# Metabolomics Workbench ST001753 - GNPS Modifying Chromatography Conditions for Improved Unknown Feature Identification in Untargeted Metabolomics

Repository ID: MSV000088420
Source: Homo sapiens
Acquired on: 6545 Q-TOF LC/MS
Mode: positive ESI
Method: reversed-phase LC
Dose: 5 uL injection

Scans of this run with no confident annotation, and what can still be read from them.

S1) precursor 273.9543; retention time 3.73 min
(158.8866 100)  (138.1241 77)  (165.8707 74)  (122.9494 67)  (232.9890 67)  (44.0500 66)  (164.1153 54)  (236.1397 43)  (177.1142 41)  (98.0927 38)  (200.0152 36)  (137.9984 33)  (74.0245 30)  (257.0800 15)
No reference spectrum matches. No confident formula. Low-mass fragments fit 44.0500 C2H6N+.

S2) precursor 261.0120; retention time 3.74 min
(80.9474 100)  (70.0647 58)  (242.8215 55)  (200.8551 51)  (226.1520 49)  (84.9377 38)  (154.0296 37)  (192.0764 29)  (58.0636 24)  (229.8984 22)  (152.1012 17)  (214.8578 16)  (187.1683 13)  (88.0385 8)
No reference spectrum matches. No confident formula. Neutral losses: C6H12O6 to 80.9474.

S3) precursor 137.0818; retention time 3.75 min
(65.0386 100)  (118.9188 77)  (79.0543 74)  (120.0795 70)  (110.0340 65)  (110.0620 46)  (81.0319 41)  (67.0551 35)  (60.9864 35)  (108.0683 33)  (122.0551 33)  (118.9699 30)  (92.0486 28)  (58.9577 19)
Tentative composition C6H9N4+. Some main peaks are unassigned, so the spectrum may be mixed.

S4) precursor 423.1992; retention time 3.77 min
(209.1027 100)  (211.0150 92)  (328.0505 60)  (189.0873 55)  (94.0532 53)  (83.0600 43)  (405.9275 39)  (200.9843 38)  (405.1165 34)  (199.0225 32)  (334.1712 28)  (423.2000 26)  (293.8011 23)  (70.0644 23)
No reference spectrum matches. No confident formula. Low-mass fragments fit 83.0600 C4H7N2+, 70.0644 C4H8N+.

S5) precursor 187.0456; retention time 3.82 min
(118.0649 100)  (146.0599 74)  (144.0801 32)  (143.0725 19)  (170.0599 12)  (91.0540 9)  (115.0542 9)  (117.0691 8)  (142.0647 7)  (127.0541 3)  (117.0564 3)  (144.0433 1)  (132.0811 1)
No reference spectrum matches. No confident formula. Low-mass fragments fit 142.0647 C10H8N+, 118.0649 C8H8N+, 115.0542 C9H7+, 91.0540 C7H7+.

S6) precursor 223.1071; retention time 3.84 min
(120.0806 100) [C8H10N+ (loss of C3H5NO3)]  (166.0864 48) [C9H12NO2+ (loss of C2H3NO)]  (74.0224 19) [C2H4NO2+ (loss of C9H11NO)]  (119.0850 15) [C9H11+ (loss of C2H4N2O3)]  (82.0297 13) [C4H4NO+ (loss of C7H11NO2)]  (162.9067 10)  (84.0784 9)  (55.9345 8)  (180.8676 6)  (196.0538 3)  (166.1342 3)  (132.0789 1)
Likely Glycyl-phenylalanine, NCC(=O)NC(Cc1ccccc1)C(=O)O or a close isomer (C11H14N2O3, [M+H]+). Class: Carboxylic acids and derivatives.
Chance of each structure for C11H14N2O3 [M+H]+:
- Glycyl-phenylalanine, NCC(=O)NC(Cc1ccccc1)C(=O)O: 0.88
- other: 0.12

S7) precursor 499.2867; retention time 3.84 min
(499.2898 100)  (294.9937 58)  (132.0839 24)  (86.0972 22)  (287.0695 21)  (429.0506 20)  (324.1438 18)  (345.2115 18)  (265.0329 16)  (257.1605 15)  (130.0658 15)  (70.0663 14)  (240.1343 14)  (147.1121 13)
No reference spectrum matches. No confident formula. Low-mass fragments fit 147.1121 C6H15N2O2+, 130.0658 C9H8N+, 86.0972 C5H12N+.

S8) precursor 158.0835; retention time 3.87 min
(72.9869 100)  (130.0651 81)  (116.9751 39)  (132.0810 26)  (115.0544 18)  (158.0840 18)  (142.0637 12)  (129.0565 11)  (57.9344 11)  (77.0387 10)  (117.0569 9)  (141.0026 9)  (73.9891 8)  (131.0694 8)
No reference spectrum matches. No confident formula. Low-mass fragments fit 130.0651 C9H8N+, 115.0544 C9H7+.

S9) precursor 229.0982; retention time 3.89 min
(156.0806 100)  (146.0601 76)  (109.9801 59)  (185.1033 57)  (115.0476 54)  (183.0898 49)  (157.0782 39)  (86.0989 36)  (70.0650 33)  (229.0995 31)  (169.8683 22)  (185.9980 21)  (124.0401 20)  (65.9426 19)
Tentative composition C13H13N2O2+.

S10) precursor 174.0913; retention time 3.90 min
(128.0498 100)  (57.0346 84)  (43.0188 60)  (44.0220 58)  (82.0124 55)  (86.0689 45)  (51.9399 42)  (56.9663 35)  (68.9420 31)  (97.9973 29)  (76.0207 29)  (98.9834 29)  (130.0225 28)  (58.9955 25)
Tentative composition C11H12NO+. Some main peaks are unassigned, so the spectrum may be mixed.

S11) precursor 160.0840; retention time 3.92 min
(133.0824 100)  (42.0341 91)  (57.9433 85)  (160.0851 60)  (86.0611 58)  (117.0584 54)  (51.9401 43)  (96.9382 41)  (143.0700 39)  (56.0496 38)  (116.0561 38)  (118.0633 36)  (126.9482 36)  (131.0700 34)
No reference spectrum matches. No confident formula. Low-mass fragments fit 86.0611 C4H8NO+, 56.0496 C3H6N+, 42.0341 C2H4N+.

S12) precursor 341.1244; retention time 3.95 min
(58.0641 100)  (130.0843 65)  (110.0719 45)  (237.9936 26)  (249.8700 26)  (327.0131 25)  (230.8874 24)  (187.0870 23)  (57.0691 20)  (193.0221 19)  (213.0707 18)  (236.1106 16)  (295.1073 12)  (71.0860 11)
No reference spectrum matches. No confident formula. Low-mass fragments fit 71.0860 C5H11+, 58.0641 C3H8N+, 57.0691 C4H9+.

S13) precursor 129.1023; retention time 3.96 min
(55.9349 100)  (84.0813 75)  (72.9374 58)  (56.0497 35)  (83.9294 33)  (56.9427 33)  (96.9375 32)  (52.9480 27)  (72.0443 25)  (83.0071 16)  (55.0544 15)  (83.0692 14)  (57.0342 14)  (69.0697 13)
Ion C6H13N2O+, likely [M+H]+ of C6H12N2O; structure open. Some main peaks are unassigned, so the spectrum may be mixed.

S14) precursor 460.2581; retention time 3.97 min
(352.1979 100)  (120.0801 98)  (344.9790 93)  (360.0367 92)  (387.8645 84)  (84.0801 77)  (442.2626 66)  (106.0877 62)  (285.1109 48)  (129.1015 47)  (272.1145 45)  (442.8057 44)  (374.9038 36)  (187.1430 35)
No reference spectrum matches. No confident formula. Low-mass fragments fit 120.0801 C8H10N+, 84.0801 C5H10N+.

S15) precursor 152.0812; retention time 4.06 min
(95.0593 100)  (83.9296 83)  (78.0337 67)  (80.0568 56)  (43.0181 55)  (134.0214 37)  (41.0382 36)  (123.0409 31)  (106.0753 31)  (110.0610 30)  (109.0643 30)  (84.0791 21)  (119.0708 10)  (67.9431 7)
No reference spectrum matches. No confident formula. Neutral losses: CH2O2 to 106.0753. Low-mass fragments fit 110.0610 C6H8NO+, 78.0337 C5H4N+, 43.0181 C2H3O+, 41.0382 C3H5+.
